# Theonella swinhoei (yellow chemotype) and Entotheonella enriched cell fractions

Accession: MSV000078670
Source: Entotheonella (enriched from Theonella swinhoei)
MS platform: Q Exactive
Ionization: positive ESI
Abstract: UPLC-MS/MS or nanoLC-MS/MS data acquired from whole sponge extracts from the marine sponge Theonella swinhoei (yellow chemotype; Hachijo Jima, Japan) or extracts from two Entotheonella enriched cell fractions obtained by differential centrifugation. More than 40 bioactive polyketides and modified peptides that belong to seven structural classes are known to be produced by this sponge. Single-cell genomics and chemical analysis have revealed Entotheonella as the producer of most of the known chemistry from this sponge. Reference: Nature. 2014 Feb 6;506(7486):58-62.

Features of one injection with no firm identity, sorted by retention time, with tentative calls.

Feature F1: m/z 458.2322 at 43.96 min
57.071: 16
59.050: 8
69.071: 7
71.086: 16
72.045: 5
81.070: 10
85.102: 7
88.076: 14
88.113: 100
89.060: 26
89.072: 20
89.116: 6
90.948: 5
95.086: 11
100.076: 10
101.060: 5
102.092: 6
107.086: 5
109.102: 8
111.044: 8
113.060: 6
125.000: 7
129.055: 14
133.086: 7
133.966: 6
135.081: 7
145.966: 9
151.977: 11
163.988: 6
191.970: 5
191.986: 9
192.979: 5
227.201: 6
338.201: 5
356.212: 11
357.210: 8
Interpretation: Small ions: 129.055 C6H9O3+, 113.060 C6H9O2+, 111.044 C6H7O2+, 109.102 C8H13+, 102.092 C5H12NO+, 101.060 C5H9O2+, 100.076 C5H10NO+, 95.086 C7H11+, 89.072 C3H9N2O+, 89.060 C4H9O2+, 88.113 C5H14N+, 88.076 C4H10NO+, 85.102 C6H13+, 81.070 C6H9+, 71.086 C5H11+, 69.071 C5H9+, 59.050 C3H7O+. Commonly read as 89.060 (polyethylene glycol unit), though other structures fit.

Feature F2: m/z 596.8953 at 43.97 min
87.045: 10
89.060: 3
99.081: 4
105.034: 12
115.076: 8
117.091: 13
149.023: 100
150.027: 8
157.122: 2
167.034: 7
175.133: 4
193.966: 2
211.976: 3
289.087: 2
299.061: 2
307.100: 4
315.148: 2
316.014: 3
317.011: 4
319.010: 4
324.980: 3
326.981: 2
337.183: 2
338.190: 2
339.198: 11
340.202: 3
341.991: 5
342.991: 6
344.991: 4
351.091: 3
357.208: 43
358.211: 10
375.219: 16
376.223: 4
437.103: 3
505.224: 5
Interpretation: Small ions: 117.091 C6H13O2+, 115.076 C6H11O2+, 87.045 C4H7O2+.

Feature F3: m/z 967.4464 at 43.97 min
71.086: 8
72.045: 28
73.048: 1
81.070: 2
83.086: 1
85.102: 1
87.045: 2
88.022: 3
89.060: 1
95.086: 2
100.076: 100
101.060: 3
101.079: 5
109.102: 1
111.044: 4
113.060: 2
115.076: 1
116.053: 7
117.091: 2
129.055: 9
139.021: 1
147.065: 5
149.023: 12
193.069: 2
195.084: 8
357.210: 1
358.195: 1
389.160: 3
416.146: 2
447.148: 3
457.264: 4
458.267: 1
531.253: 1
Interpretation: Small ions: 129.055 C6H9O3+, 100.076 C5H10NO+, 72.045 C3H6NO+, 71.086 C5H11+.

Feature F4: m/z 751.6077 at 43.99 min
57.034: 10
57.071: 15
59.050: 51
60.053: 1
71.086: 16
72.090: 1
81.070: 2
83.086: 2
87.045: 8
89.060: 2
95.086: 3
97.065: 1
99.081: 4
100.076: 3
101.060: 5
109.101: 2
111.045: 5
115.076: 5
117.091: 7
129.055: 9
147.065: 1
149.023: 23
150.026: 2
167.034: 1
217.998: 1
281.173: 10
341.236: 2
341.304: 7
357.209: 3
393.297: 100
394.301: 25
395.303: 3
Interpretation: Small ions: 129.055 C6H9O3+, 117.091 C6H13O2+, 115.076 C6H11O2+, 111.045 C6H7O2+, 87.045 C4H7O2+, 71.086 C5H11+, 59.050 C3H7O+, 57.034 C3H5O+.

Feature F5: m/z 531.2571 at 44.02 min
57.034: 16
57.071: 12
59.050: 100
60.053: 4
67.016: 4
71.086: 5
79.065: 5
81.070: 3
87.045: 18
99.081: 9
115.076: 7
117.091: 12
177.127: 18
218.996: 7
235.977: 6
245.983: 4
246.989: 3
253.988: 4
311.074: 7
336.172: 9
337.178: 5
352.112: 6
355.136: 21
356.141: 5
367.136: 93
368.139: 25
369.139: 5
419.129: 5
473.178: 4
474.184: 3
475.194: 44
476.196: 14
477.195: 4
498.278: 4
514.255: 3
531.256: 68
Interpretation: Small ions: 117.091 C6H13O2+, 115.076 C6H11O2+, 99.081 C6H11O+, 87.045 C4H7O2+, 71.086 C5H11+, 59.050 C3H7O+.

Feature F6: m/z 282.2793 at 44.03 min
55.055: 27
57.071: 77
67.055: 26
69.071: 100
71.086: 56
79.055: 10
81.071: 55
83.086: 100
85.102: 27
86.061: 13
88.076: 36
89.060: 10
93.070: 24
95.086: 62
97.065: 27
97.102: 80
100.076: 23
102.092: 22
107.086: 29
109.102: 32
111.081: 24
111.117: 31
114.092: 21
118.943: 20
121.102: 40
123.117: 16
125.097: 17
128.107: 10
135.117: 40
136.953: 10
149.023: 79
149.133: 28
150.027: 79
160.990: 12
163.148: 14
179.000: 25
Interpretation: Small ions: 128.107 C7H14NO+, 125.097 C8H13O+, 123.117 C9H15+, 114.092 C6H12NO+, 111.117 C8H15+, 111.081 C7H11O+, 109.102 C8H13+, 102.092 C5H12NO+, 100.076 C5H10NO+, 97.102 C7H13+, 97.065 C6H9O+, 95.086 C7H11+, 88.076 C4H10NO+, 86.061 C4H8NO+, 85.102 C6H13+, 83.086 C6H11+, 81.071 C6H9+, 79.055 C6H7+, 71.086 C5H11+, 69.071 C5H9+, 67.055 C5H7+.

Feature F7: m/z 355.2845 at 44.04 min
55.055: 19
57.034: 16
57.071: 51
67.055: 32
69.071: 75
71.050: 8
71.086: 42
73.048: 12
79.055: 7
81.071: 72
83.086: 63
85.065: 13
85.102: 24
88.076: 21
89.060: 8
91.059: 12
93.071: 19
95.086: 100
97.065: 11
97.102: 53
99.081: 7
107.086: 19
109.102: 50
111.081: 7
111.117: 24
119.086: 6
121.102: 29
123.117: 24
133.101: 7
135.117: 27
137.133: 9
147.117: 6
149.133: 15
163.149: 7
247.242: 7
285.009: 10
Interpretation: Small ions: 163.149 C12H19+, 149.133 C11H17+, 147.117 C11H15+, 137.133 C10H17+, 135.117 C10H15+, 123.117 C9H15+, 121.102 C9H13+, 119.086 C9H11+, 111.117 C8H15+, 111.081 C7H11O+, 109.102 C8H13+, 107.086 C8H11+, 99.081 C6H11O+, 97.102 C7H13+, 97.065 C6H9O+, 95.086 C7H11+, 93.071 C7H9+, 89.060 C4H9O2+, 88.076 C4H10NO+, 85.102 C6H13+, 85.065 C5H9O+, 83.086 C6H11+, 81.071 C6H9+, 79.055 C6H7+, 71.086 C5H11+, 71.050 C4H7O+, 69.071 C5H9+, 67.055 C5H7+, 55.055 C4H7+.

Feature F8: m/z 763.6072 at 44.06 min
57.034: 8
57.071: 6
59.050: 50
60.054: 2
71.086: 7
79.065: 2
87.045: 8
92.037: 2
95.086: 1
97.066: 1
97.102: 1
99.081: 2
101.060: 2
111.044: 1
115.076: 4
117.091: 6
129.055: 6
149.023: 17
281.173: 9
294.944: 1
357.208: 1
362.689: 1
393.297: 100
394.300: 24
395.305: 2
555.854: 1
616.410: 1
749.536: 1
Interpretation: Small ions: 117.091 C6H13O2+, 87.045 C4H7O2+, 71.086 C5H11+, 59.050 C3H7O+.

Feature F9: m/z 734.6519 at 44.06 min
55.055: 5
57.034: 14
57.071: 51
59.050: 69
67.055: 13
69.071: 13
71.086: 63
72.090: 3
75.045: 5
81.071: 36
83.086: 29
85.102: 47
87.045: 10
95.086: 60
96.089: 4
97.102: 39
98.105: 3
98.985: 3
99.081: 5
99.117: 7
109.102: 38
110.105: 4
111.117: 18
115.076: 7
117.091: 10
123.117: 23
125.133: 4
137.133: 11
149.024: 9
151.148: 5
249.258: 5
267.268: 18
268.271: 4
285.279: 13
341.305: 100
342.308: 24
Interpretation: Small ions: 137.133 C10H17+, 123.117 C9H15+, 117.091 C6H13O2+, 115.076 C6H11O2+, 111.117 C8H15+, 109.102 C8H13+, 99.117 C7H15+, 99.081 C6H11O+, 97.102 C7H13+, 95.086 C7H11+, 87.045 C4H7O2+, 85.102 C6H13+, 83.086 C6H11+, 81.071 C6H9+, 71.086 C5H11+, 69.071 C5H9+, 67.055 C5H7+, 59.050 C3H7O+.

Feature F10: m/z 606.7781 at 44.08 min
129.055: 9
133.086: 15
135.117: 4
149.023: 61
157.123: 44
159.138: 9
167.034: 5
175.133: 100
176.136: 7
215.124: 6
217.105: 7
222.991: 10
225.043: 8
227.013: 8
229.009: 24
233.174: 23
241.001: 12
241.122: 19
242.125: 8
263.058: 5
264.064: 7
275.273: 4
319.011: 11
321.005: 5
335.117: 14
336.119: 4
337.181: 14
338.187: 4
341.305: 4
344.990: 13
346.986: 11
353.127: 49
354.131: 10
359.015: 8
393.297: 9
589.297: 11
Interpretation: Small ions: 157.123 C9H17O2+, 129.055 C6H9O3+.

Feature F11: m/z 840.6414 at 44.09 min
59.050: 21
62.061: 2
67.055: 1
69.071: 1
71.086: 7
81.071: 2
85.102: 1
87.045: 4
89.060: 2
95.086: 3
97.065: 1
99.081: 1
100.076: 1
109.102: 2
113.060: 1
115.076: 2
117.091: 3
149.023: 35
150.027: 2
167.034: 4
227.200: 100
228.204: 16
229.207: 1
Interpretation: Small ions: 71.086 C5H11+, 59.050 C3H7O+.

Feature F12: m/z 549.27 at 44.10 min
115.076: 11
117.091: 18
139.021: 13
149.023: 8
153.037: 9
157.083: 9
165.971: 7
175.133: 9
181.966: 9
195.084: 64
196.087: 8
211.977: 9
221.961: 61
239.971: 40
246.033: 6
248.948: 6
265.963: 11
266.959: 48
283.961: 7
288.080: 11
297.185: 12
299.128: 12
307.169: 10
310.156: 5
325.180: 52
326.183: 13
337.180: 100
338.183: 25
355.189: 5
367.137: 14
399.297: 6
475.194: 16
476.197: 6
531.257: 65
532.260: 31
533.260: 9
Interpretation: Small ions: 117.091 C6H13O2+, 115.076 C6H11O2+.

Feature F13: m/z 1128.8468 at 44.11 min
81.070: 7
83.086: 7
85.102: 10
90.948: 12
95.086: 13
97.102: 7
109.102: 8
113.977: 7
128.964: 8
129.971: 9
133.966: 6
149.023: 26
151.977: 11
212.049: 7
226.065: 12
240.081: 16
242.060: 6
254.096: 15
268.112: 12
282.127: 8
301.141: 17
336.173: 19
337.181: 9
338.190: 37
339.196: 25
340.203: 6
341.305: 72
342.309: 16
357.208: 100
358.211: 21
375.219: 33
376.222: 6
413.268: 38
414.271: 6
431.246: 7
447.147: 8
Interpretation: Small ions: 109.102 C8H13+, 97.102 C7H13+, 95.086 C7H11+, 85.102 C6H13+, 83.086 C6H11+, 81.070 C6H9+.

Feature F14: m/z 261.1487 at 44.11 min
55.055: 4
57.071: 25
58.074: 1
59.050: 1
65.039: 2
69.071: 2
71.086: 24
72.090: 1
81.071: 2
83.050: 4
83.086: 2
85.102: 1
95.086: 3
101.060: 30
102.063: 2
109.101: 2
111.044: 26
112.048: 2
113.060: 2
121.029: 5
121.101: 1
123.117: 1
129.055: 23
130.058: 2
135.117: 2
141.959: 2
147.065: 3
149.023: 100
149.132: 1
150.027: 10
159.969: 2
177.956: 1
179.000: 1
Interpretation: Small ions: 129.055 C6H9O3+, 111.044 C6H7O2+, 101.060 C5H9O2+, 71.086 C5H11+.

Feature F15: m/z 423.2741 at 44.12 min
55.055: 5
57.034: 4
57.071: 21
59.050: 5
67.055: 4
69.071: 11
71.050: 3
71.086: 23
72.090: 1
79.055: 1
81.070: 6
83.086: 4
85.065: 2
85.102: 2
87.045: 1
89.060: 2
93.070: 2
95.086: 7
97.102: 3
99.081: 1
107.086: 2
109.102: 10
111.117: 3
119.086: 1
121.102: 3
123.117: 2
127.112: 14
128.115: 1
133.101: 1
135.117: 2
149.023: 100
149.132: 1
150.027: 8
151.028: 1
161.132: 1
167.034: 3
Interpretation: Small ions: 127.112 C8H15O+, 109.102 C8H13+, 95.086 C7H11+, 81.070 C6H9+, 71.086 C5H11+, 69.071 C5H9+, 59.050 C3H7O+, 57.071 C4H9+.

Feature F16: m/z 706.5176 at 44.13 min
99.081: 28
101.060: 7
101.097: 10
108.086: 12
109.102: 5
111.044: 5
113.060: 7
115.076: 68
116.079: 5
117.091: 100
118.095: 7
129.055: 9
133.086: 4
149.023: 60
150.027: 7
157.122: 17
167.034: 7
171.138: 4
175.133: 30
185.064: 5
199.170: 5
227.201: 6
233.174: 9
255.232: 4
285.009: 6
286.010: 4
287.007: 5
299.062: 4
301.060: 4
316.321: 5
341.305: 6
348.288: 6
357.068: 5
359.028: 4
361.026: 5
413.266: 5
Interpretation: Small ions: 129.055 C6H9O3+, 117.091 C6H13O2+, 115.076 C6H11O2+, 113.060 C6H9O2+, 109.102 C8H13+, 101.097 C6H13O+, 101.060 C5H9O2+, 99.081 C6H11O+.
